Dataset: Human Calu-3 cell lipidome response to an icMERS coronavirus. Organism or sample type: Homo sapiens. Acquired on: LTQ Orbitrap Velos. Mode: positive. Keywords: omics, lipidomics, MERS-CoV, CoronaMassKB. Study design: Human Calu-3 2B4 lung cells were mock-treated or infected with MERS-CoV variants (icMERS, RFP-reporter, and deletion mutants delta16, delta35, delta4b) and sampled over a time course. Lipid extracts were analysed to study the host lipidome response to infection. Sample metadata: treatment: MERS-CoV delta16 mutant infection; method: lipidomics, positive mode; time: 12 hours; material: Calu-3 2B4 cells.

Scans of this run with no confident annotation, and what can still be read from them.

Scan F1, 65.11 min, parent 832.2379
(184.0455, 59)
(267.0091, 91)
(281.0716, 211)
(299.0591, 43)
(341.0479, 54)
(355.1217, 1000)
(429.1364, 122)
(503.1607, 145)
Reads as siloxane background ion. A better scan would help confirm this. Estimated probability 0.93.

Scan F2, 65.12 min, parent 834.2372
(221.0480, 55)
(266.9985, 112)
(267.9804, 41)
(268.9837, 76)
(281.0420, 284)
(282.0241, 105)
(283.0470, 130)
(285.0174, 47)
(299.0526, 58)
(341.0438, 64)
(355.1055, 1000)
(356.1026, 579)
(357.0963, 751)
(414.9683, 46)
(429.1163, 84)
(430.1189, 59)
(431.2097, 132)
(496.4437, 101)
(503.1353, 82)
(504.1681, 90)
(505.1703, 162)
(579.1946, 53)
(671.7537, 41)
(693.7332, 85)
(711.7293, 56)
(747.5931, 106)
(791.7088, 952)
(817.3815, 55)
Reads as siloxane background ion. A better scan would help confirm this. Estimated probability 0.93.

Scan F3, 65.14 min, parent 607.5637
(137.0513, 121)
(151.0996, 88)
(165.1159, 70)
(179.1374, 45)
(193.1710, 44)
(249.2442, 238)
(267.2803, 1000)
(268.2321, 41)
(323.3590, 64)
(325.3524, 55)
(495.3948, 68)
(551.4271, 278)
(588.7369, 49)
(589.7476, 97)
Ion formula probably C39H75O4+. A better scan would help confirm this.

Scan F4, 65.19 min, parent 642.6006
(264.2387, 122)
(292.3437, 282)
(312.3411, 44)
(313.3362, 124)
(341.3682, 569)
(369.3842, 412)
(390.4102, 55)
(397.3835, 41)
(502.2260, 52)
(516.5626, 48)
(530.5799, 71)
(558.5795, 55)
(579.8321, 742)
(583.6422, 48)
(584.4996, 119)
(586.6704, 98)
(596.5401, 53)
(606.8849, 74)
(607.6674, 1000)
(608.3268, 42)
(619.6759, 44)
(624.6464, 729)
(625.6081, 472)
Ion formula probably C39H80NO5+.

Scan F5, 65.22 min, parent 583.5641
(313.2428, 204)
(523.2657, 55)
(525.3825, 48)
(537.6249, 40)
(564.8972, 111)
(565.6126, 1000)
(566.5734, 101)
Ion formula probably C37H75O4+. A better scan would help confirm this. Some main peaks are unassigned, so the spectrum may be mixed.

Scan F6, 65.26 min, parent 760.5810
(183.9792, 1000)
(392.3096, 104)
(420.3253, 58) [C22H47NO4P+]
(448.3483, 173)
(619.6396, 68)
(742.7607, 74)
Ion formula probably C42H83NO8P+. A better scan would help confirm this. Estimated probability 0.72.

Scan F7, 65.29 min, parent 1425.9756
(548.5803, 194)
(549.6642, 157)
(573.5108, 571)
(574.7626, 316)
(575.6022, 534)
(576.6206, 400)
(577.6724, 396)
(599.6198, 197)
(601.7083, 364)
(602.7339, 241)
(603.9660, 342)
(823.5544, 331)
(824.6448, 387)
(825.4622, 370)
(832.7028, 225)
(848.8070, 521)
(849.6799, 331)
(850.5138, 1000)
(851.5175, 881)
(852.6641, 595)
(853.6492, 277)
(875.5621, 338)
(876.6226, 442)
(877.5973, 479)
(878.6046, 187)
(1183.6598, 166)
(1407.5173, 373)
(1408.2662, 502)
Ion formula probably C79H143O17P2+. This ion alone may not settle the call. Some main peaks are unassigned, so the spectrum may be mixed.

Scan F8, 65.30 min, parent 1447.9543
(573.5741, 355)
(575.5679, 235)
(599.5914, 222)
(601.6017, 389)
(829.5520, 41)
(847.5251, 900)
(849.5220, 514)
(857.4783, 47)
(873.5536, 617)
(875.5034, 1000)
Ion formula probably C79H142NaO17P2+. This ion alone may not settle the call. Some main peaks are unassigned, so the spectrum may be mixed.

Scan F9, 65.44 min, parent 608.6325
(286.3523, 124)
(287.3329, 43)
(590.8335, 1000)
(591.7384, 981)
Ion formula probably C40H82NO2+. Some main peaks are unassigned, so the spectrum may be mixed.

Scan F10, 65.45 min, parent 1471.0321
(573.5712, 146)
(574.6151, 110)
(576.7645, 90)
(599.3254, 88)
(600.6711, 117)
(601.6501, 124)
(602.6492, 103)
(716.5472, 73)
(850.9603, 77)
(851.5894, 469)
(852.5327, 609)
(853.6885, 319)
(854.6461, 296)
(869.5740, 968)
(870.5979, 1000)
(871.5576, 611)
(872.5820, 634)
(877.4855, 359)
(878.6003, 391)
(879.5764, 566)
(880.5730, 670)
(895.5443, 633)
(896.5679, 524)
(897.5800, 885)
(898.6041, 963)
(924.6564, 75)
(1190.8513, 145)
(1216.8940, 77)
Ion formula probably C81H150NO17P2+. Some main peaks are unassigned, so the spectrum may be mixed.

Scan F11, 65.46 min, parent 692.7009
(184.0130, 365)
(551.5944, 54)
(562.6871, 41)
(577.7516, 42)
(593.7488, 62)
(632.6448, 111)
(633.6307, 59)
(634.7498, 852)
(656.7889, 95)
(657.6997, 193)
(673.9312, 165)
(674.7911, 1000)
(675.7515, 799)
Reads as inorganic or metal-containing ion. Estimated probability 0.65.

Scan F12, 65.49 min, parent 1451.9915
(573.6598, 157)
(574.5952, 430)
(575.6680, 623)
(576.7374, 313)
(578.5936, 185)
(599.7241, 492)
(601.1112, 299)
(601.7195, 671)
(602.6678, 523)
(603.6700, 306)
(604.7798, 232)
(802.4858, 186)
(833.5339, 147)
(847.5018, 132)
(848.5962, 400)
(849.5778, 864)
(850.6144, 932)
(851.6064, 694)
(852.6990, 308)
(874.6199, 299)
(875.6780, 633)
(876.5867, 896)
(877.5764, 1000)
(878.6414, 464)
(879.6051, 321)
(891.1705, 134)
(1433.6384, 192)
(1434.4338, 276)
Ion formula probably C81H145O17P2+. This ion alone may not settle the call. Some main peaks are unassigned, so the spectrum may be mixed.

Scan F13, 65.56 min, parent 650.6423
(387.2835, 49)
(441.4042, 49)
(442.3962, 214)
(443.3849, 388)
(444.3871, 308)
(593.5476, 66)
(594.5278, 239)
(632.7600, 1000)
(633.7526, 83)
Ion formula probably C42H84NO3+. A better scan would help confirm this.

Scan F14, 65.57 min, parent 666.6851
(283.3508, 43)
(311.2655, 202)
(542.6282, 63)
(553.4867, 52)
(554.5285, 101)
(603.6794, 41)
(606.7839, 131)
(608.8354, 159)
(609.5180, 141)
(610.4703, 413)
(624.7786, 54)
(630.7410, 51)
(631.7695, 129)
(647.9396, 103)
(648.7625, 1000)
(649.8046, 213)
Reads as inorganic or metal-containing ion. Estimated probability 0.65.

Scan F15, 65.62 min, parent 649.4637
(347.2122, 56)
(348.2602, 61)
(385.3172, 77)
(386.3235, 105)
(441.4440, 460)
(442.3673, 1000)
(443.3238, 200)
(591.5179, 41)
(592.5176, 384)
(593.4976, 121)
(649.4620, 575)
Ion formula probably C42H64O3P+. What was isolated is the M+2 isotope of that ion.

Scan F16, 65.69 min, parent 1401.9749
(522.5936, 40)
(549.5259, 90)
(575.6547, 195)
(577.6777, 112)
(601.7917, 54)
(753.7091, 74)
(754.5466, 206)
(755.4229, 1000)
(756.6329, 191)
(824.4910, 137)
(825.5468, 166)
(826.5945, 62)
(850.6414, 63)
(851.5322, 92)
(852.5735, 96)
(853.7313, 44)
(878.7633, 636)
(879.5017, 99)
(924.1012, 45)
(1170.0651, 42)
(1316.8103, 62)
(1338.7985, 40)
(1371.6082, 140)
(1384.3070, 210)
Ion formula probably C77H143O17P2+. This ion alone may not settle the call. Some main peaks are unassigned, so the spectrum may be mixed.

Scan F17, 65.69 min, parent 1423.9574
(95.0854, 42) [C7H11+]
(237.2216, 44) [C16H29O+]
(256.9592, 121) [C3H8NaO8P2+]
(265.2531, 58) [C18H33O+]
(274.9697, 1000) [C3H10NaO9P2+]
(547.4725, 56)
(549.4886, 80)
(575.5045, 705)
(576.5079, 103)
(601.5204, 79)
(603.5351, 52)
(849.4667, 44)
Tentatively the lipid CL 68:4 (C77H142O17P2, [M+Na]+). Estimated probability 0.53.

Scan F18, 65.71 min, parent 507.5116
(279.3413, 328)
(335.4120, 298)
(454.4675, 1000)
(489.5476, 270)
Ion formula probably C34H67O2+. A better scan would help confirm this.

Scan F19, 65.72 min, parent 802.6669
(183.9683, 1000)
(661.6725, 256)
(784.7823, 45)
Ion formula probably C46H93NO7P+. A better scan would help confirm this. Some main peaks are unassigned, so the spectrum may be mixed.
